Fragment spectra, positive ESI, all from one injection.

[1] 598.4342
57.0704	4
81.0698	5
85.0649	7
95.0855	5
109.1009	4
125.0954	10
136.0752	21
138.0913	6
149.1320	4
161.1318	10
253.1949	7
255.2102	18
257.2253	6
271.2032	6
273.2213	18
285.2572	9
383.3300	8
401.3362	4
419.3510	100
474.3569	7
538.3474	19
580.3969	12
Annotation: By mass alone: 138.0913 C8H12NO+, 136.0752 C8H10NO+, 85.0649 C5H9O+, 81.0698 C6H9+. tR 13.2 min.

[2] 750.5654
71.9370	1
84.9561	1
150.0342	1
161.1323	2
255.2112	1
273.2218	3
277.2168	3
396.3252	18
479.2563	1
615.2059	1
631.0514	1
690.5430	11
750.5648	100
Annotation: Mass differences fit C2H4O2 to 690.5430. By mass alone: 161.1323 C12H17+. tR 14.0 min.

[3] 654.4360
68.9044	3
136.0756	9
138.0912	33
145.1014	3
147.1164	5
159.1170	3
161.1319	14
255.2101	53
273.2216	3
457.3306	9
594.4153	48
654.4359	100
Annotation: Mass differences fit C2H4O2 to 594.4153. Ranked ion formulas (unconfirmed): C39H60NO7+ (score 0.68, explains 86%). Assuming C39H60NO7+: fragment formulas: 594.4153 C37H56NO5+, 457.3306 C29H45O4+, 273.2216 C19H29O+, 255.2101 C19H27+, 161.1319 C12H17+, 159.1170 C12H15+, 147.1164 C11H15+, 145.1014 C11H13+, 138.0912 C8H12NO+, 136.0756 C8H10NO+. tR 13.7 min.

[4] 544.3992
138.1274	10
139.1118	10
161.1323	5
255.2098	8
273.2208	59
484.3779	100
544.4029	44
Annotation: Ion formula probably C33H54NO5+. Likely class: Steroids and steroid derivatives. Estimated probability 0.77. tR 13.9 min.
Assigned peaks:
  138.1274 = C9H16N+
  139.1118 = C9H15O+
  161.1323 = C12H17+
  255.2098 = C19H27+
  273.2208 = C19H29O+
  484.3779 = C31H50NO3+ (loss of C2H4O2)
  544.4029 = precursor

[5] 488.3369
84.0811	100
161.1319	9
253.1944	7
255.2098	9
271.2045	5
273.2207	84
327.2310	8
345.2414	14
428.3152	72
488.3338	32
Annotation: Ion formula probably C29H46NO5+. Estimated probability 0.82. tR 13.8 min.
Structure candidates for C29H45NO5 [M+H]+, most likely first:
  CC(=O)OC1CCC2(C)C(CCC3C2CCC2(C)C3CC3OC4(OCC(C)CC4=NO)C(C)C32)C1: 34%
  other: 66%
Assigned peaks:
  84.0811 = C5H10N+
  161.1319 = C12H17+
  253.1944 = C19H25+
  255.2098 = C19H27+
  271.2045 = C19H27O+
  273.2207 = C19H29O+
  327.2310 = C22H31O2+
  345.2414 = C22H33O3+
  428.3152 = C27H42NO3+ (loss of C2H4O2)
  488.3338 = precursor

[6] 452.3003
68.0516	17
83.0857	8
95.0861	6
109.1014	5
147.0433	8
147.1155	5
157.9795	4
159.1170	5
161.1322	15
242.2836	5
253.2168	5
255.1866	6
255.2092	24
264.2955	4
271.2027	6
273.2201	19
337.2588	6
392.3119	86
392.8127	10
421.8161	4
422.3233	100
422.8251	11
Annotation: Ion formula probably C25H42NO6+. Some main peaks are unassigned, so the spectrum may be mixed. tR 13.6 min.

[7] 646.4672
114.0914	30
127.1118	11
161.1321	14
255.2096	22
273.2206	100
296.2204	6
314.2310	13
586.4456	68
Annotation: Mass differences fit C2H4O2 to 586.4456. By mass alone: 161.1321 C12H17+, 127.1118 C8H15O+, 114.0914 C6H12NO+. tR 13.5 min.

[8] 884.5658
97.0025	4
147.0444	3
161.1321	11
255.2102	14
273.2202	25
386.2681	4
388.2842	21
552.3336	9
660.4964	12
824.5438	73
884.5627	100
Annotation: Mass differences fit C2H4O2 to 824.5438. By mass alone: 161.1321 C12H17+. tR 14.0 min.

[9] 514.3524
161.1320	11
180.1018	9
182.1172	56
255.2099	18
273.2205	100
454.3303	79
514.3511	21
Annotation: C31H48NO5+; most likely C31H47NO5 as [M+H]+. No structure assigned. Likely class: Steroids and steroid derivatives. Estimated probability 0.85. tR 13.4 min.
Structure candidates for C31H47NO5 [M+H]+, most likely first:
  Diacetyl-23-keto-pseudodulciden B, CC(=O)OC1CCC2(C)C(CCC3C2CCC2(C)C3CC3OC4(C(=O)CC(C)CN4C(C)=O)C(C)C32)C1: 17%
  CC(=O)OC1CCC2(C)C(CCC3C2CCC2(C)C3CC(OC(C)=O)C2C(C)C2=NCC(C)CC2=O)C1: 3%
  other: 80%
Assigned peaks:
  161.1320 = C12H17+
  180.1018 = C10H14NO2+
  182.1172 = C10H16NO2+
  255.2099 = C19H27+
  273.2205 = C19H29O+
  454.3303 = C29H44NO3+ (loss of C2H4O2)
  514.3511 = precursor

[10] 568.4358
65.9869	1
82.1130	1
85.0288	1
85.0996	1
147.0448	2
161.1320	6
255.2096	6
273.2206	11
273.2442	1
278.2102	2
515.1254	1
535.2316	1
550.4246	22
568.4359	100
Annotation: Ion formula probably C36H58NO4+. Estimated probability 0.82. tR 13.0 min.
Assigned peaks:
  85.0288 = C4H5O2+
  147.0448 = C9H7O2+
  161.1320 = C12H17+
  255.2096 = C19H27+
  273.2206 = C19H29O+
  278.2102 = C17H28NO2+
  550.4246 = C36H56NO3+ (loss of H2O)
  568.4359 = precursor

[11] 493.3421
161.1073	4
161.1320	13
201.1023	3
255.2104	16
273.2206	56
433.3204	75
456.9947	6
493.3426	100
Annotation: Ion formula probably C31H45N2O3+. Estimated probability 0.80. tR 13.3 min.
Assigned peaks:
  161.1073 = C10H13N2+
  161.1320 = C12H17+
  201.1023 = C12H13N2O+
  255.2104 = C19H27+
  273.2206 = C19H29O+
  433.3204 = C29H41N2O+ (loss of C2H4O2)
  493.3426 = precursor

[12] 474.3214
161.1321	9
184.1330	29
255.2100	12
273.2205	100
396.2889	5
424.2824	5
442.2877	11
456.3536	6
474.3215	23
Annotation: Ranked ion formulas (unconfirmed): C28H44NO5+ (score 0.59, explains 67%). Assuming C28H44NO5+: fragments: 396.2889 C26H38NO2+, 273.2205 C19H29O+, 255.2100 C19H27+, 184.1330 C10H18NO2+, 161.1321 C12H17+. tR 13.4 min.

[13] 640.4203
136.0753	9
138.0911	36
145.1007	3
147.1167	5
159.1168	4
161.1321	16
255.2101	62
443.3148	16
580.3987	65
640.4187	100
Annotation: Mass differences fit C2H4O2 to 580.3987. Ranked ion formulas (unconfirmed): C38H58NO7+ (score 0.75, explains 88%). Assuming C38H58NO7+: fragments: 580.3987 C36H54NO5+, 443.3148 C28H43O4+, 255.2101 C19H27+, 161.1321 C12H17+, 159.1168 C12H15+, 147.1167 C11H15+, 145.1007 C11H13+, 138.0911 C8H12NO+, 136.0753 C8H10NO+. tR 13.1 min.

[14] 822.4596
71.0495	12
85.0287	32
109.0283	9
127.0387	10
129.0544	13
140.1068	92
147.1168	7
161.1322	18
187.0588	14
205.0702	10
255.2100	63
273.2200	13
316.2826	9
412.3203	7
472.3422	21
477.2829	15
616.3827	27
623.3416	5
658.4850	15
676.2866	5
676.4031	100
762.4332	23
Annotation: Mass differences fit C6H10O4 to 676.4031. By mass alone: 161.1322 C12H17+, 147.1168 C11H15+, 140.1068 C8H14NO+, 129.0544 C6H9O3+, 127.0387 C6H7O3+, 109.0283 C6H5O2+, 85.0287 C4H5O2+, 71.0495 C4H7O+. tR 13.2 min.

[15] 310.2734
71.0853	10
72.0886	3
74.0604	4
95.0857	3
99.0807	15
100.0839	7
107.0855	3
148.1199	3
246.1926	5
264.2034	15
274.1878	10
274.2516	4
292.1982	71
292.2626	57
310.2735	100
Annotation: Ion formula C19H36NO2+; adduct and structure open. tR 13.3 min.

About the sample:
Source: Solanum pseudoquina
Instrument: Q Exactive Plus
Preparation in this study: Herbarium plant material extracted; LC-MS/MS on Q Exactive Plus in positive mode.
Material: herbarium plant specimen
Method: positive mode, Q Exactive Plus
Project: RFA Herbarium Solanum samples 2018
